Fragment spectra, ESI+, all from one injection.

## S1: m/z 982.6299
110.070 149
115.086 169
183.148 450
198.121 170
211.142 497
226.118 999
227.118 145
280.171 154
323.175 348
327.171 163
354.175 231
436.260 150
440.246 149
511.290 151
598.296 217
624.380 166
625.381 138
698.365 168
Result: Low-mass fragments fit 115.086 C5H11N2O+. Formula: undetermined. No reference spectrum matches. RT 312 s.

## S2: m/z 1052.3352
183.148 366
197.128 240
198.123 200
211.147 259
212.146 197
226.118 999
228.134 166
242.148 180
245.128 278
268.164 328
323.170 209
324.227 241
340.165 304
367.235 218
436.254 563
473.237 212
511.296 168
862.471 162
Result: Formula: undetermined. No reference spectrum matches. RT 320 s.

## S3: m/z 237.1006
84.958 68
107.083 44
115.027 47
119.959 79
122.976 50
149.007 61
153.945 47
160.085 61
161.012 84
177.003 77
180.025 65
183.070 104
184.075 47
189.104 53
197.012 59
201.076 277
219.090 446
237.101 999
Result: Neutral losses: H2O to 219.090, 3 H2O to 183.070. Formula: undetermined. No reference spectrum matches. RT 310 s.

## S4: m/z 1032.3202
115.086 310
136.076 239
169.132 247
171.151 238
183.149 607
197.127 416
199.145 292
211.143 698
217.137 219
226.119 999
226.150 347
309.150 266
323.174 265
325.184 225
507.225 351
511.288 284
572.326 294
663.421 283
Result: Low-mass fragments fit 136.076 C8H10NO+, 115.086 C5H11N2O+. Commonly read as 136.076 (tyrosine immonium), though other structures fit. Formula: undetermined. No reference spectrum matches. RT 300 s.

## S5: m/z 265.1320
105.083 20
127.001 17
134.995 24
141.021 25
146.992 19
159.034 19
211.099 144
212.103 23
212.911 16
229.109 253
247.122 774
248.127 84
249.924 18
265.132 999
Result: Neutral losses: H2O to 247.122. Best ion formula, uncertain: C17H17N2O+. A better scan would help confirm this. RT 367 s.

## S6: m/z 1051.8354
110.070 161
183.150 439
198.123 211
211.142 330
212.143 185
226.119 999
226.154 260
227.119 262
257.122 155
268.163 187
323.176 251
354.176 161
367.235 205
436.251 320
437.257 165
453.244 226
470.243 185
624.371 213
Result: Low-mass fragments fit 110.070 C5H8N3+. Commonly read as 110.070 (histidine immonium), though other structures fit. Formula: undetermined. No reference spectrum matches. RT 317 s.

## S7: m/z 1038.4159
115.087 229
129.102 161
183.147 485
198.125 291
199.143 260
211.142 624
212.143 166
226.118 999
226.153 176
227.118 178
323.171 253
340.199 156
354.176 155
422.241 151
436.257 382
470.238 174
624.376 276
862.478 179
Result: Low-mass fragments fit 129.102 C6H13N2O+, 115.087 C5H11N2O+. Formula: undetermined. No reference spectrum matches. RT 301 s.

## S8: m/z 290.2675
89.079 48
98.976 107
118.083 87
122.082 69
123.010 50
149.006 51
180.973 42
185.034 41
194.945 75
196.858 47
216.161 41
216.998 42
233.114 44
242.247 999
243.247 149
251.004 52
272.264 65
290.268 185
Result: Best ion formula, uncertain: C16H36NO3+. A better scan would help confirm this. RT 323 s.

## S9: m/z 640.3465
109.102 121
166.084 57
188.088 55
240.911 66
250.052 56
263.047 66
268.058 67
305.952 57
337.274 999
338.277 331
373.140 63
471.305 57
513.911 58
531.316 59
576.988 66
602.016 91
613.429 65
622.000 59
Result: Peaks explained: 337.274 C21H37O3+, 268.058 C8H15NO7P+, 263.047 C13H12O4P+. Best ion formula, uncertain: C29H55NO12P+. Likely class: Glycerophospholipids. RT 364 s.

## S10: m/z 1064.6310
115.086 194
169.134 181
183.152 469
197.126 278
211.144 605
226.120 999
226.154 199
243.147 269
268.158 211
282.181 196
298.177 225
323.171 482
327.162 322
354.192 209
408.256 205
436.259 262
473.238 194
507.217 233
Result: Low-mass fragments fit 169.134 C9H17N2O+, 115.086 C5H11N2O+. Formula: undetermined. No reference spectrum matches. RT 315 s.

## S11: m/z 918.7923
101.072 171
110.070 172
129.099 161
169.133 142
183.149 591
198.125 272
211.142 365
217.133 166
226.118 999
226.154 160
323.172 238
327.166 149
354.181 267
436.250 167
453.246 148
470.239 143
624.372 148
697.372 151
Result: Low-mass fragments fit 101.072 C4H9N2O+. Formula: undetermined. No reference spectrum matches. RT 301 s.

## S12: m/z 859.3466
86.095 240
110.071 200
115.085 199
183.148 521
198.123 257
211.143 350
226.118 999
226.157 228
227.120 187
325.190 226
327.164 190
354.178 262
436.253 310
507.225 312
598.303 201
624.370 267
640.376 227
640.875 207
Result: Low-mass fragments fit 110.071 C5H8N3+. Commonly read as 110.071 (histidine immonium), though other structures fit. Formula: undetermined. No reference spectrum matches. RT 305 s.

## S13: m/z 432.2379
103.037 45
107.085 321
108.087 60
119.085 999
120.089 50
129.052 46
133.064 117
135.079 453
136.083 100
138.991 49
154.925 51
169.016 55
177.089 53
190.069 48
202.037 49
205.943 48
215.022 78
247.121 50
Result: Composition C24H34NO6+; not identified further. A better scan would help confirm this. RT 348 s.

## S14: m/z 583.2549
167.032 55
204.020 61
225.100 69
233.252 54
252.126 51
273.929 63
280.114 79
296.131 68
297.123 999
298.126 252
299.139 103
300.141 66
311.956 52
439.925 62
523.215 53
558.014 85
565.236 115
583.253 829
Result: Fragment formulas: 299.139 C17H19N2O3+, 297.123 C17H17N2O3+. Ion C33H35N4O6+, likely [M+H]+ of C33H34N4O6; structure open. RT 318 s.
Structure candidates for C33H34N4O6 [M+H]+, most likely first: C=CC1=C(C)C(=O)NC1=Cc1[nH]c(Cc2[nH]c3c(c2CCC(=O)O)C(C)C2=C(C=C)C(=O)NC2=C3)c(CCC(=O)O)c1C, p=0.23; COc1cn2c(c(Cc3c4n(cc(OC)c3=O)-c3c(ccnc3CC(C)C)C4O)c1=O)C(=O)c1ccnc(CC(C)C)c1-2 (in silico), p=0.05; not listed, p=0.72

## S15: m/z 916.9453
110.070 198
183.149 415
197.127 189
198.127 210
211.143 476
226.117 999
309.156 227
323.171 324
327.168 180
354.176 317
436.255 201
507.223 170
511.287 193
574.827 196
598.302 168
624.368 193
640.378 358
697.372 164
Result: Formula: undetermined. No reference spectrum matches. RT 305 s.

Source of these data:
Organism: Homo sapiens
Mass spectrometer: maXis
Study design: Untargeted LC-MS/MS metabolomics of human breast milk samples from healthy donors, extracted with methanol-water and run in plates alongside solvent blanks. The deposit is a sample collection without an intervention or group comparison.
Extract: methanol-water (4:1)
Method: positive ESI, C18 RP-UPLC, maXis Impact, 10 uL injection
Clinical group: healthy
Material: breast milk
Tags: breast milk, GNPS, SEED CMI
Accession: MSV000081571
